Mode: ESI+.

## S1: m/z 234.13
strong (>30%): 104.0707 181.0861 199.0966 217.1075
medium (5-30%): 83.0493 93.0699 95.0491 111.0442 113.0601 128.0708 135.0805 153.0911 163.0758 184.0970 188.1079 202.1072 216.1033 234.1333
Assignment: By mass alone: 93.0699 C7H9+. tR 120 s.

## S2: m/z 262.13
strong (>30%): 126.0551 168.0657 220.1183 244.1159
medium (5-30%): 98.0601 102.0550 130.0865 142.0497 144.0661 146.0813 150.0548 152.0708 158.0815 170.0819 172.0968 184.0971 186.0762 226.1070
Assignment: By mass alone: 172.0968 C8H14NO3+, 170.0819 C8H12NO3+, 158.0815 C7H12NO3+, 146.0813 C6H12NO3+, 144.0661 C6H10NO3+, 142.0497 C6H8NO3+, 130.0865 C6H12NO2+, 126.0551 C6H8NO2+, 102.0550 C4H8NO2+, 98.0601 C5H8NO+. tR 121 s.

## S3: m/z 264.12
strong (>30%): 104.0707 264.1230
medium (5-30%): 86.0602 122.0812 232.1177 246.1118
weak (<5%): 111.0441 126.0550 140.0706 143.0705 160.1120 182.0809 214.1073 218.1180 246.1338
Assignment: By mass alone: 143.0705 C7H11O3+, 122.0812 C4H12NO3+, 104.0707 C4H10NO2+, 86.0602 C4H8NO+. tR 121 s.

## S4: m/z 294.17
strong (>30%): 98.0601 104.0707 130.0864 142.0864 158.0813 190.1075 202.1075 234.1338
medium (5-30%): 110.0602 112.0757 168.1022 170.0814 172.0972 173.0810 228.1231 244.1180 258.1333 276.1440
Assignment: By mass alone: 173.0810 C8H13O4+, 172.0972 C8H14NO3+, 170.0814 C8H12NO3+, 158.0813 C7H12NO3+, 142.0864 C7H12NO2+, 130.0864 C6H12NO2+, 112.0757 C6H10NO+, 110.0602 C6H8NO+, 104.0707 C4H10NO2+, 98.0601 C5H8NO+. tR 121 s.

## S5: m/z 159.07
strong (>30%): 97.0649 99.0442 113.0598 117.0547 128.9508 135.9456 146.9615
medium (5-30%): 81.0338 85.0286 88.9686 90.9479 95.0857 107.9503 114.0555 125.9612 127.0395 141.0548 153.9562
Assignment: Reads as inorganic or metal-containing ion. This scan alone may not settle the call. Estimated probability 0.78. tR 122 s.

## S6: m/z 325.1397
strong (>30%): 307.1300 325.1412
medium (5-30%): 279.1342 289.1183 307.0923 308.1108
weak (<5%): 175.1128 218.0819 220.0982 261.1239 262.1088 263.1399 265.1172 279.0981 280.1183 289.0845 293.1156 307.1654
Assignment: Unassigned. tR 123 s.

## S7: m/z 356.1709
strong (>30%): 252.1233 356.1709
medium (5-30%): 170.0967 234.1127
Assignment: No confident match or formula. tR 124 s.

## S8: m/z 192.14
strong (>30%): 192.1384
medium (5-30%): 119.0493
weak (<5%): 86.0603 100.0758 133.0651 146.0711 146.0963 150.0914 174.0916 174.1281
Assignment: By mass alone: 174.1281 C12H16N+, 100.0758 C5H10NO+. tR 125 s.

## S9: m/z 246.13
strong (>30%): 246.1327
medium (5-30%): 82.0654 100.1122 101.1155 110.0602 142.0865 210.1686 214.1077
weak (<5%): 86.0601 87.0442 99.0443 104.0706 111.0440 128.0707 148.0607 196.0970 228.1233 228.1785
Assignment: By mass alone: 104.0706 C4H10NO2+, 100.1122 C6H14N+, 82.0654 C5H8N+. tR 125 s.

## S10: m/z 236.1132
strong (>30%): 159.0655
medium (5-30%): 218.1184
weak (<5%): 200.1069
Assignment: By mass alone: 159.0655 C7H11O4+. tR 126 s.

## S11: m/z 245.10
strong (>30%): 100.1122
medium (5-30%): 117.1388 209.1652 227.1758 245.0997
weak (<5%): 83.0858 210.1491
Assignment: No confident match or formula. tR 126 s.

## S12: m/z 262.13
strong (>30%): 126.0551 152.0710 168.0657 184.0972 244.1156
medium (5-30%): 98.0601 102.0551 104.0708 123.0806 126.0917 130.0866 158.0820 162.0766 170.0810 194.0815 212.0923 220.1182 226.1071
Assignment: By mass alone: 170.0810 C8H12NO3+, 162.0766 C6H12NO4+, 130.0866 C6H12NO2+, 126.0917 C7H12NO+, 126.0551 C6H8NO2+, 123.0806 C8H11O+, 104.0708 C4H10NO2+, 102.0551 C4H8NO2+, 98.0601 C5H8NO+. tR 127 s.

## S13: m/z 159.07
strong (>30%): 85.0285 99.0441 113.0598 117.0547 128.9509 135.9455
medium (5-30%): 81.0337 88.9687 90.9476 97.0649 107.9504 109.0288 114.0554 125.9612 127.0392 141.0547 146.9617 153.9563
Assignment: Reads as inorganic or metal-containing ion. This scan alone may not settle the call. Estimated probability 0.78. tR 128 s.

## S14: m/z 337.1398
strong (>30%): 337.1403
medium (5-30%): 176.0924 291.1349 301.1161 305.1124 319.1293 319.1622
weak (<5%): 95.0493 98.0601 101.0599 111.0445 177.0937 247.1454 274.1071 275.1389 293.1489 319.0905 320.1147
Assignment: By mass alone: 111.0445 C6H7O2+, 101.0599 C5H9O2+, 98.0601 C5H8NO+, 95.0493 C6H7O+. tR 128 s.

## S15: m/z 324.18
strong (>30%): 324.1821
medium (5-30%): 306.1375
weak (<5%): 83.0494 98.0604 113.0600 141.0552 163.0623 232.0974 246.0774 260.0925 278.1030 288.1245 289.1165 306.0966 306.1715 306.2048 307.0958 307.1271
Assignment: By mass alone: 141.0552 C7H9O3+, 113.0600 C6H9O2+, 98.0604 C5H8NO+, 83.0494 C5H7O+. tR 129 s.

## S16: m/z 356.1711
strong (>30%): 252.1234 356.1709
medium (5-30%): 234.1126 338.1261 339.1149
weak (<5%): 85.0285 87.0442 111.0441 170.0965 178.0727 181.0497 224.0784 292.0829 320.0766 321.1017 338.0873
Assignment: Not annotated. tR 130 s.

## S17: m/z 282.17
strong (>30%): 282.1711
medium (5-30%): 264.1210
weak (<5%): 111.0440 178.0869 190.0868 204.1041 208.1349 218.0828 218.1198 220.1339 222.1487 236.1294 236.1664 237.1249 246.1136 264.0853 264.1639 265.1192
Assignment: By mass alone: 111.0440 C6H7O2+. tR 131 s.

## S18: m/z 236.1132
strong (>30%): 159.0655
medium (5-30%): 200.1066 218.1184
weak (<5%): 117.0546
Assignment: By mass alone: 159.0655 C7H11O4+. tR 132 s.

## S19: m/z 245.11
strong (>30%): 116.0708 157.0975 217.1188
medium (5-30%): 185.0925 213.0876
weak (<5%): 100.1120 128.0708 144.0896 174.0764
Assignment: By mass alone: 116.0708 C5H10NO2+. tR 132 s.

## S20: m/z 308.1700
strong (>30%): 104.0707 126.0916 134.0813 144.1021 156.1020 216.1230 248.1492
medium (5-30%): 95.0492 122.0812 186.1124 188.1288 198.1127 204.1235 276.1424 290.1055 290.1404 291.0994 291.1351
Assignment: By mass alone: 156.1020 C8H14NO2+, 144.1021 C7H14NO2+, 134.0813 C5H12NO3+, 126.0916 C7H12NO+, 122.0812 C4H12NO3+, 104.0707 C4H10NO2+, 95.0492 C6H7O+. tR 133 s.

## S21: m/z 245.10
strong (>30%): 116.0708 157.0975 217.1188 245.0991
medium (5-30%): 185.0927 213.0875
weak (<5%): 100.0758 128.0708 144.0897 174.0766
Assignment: By mass alone: 116.0708 C5H10NO2+. tR 134 s.

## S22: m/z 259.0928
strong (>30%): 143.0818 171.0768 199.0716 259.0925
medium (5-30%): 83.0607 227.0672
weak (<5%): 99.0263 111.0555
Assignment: By mass alone: 171.0768 C7H11N2O3+, 143.0818 C6H11N2O2+, 83.0607 C4H7N2+. tR 135 s.

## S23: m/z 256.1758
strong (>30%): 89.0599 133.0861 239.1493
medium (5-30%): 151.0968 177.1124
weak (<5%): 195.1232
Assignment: By mass alone: 151.0968 C6H15O4+. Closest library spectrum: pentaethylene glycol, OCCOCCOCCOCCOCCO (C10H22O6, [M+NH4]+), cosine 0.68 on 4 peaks; too weak to name it. tR 136 s.

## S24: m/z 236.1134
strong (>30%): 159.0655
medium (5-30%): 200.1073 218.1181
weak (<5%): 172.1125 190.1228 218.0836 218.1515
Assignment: By mass alone: 159.0655 C7H11O4+. tR 138 s.

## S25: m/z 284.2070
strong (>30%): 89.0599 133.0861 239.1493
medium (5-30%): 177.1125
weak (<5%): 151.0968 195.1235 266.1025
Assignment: Unassigned. tR 138 s.

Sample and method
Source given for the study: environmental samples
MS platform: Q Exactive
Sample: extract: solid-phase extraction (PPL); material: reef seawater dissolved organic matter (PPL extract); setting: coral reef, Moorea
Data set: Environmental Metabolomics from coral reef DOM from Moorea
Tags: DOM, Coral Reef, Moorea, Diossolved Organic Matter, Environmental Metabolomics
